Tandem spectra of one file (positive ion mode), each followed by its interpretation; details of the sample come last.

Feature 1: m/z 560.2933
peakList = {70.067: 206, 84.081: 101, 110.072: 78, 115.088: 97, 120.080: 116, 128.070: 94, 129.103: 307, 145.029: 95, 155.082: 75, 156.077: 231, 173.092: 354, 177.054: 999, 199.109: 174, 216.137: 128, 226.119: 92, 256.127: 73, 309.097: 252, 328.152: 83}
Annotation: Fragments with one fitting formula: 173.092 C7H13N2O3+, 155.082 C7H11N2O2+, 129.103 C6H13N2O+, 120.080 C8H10N+, 84.081 C5H10N+. Formula: undetermined. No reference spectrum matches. tR 210 s.

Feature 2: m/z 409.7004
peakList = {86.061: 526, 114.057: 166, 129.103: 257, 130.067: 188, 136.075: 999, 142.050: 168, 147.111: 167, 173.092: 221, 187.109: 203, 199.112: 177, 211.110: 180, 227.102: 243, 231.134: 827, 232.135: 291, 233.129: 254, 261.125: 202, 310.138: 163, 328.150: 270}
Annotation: Fragments with one fitting formula: 173.092 C7H13N2O3+, 142.050 C6H8NO3+, 129.103 C6H13N2O+, 86.061 C4H8NO+. Formula: undetermined. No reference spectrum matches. tR 191 s.

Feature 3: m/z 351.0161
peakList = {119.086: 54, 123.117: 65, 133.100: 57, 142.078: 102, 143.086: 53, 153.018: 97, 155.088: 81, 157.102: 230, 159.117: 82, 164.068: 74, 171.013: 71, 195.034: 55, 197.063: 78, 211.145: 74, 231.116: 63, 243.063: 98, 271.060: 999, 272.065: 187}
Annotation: Ion formula probably C15H11O8S+. (p = 0.56). tR 261 s.
Peak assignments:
153.018 C7H5O4+
271.060 C15H11O5+

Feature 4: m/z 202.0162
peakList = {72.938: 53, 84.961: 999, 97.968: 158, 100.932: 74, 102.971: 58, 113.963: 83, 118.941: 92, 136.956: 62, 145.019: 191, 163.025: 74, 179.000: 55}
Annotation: Likely inorganic or metal-containing ion. (p = 0.80). tR 147 s.

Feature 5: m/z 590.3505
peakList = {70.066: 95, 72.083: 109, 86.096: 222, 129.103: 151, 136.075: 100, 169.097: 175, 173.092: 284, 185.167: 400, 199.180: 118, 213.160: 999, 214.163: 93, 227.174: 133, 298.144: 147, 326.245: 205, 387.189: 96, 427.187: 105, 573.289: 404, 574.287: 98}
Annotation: Fragments with one fitting formula: 173.092 C7H13N2O3+, 129.103 C6H13N2O+, 86.096 C5H12N+, 70.066 C4H8N+. Possible markers: 86.096 (leucine or isoleucine immonium). Formula: undetermined. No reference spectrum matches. tR 234 s.

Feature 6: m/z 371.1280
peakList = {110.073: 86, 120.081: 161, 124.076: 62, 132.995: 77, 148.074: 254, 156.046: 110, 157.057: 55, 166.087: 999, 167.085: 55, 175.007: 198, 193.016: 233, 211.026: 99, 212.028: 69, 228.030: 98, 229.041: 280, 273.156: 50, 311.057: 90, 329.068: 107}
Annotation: Fragments with one fitting formula: 166.087 C9H12NO2+, 124.076 C7H10NO+, 120.081 C8H10N+. Possible markers: 120.081 (phenylalanine immonium). Formula: undetermined. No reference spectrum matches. tR 236 s.

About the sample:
Organism or sample type: Acinonyx jubatus
Acquired on: maXis
Preparation in this study: Dried feces extracted with methanol-water (1:1); sulfadimethoxine internal standard; C18 reverse-phase UHPLC with Bruker maXis Impact HD, positive ESI, data-dependent MS/MS.
This injection: time: Day 13; method: C18 positive ESI maXis; material: feces; health: unhealthy
Project: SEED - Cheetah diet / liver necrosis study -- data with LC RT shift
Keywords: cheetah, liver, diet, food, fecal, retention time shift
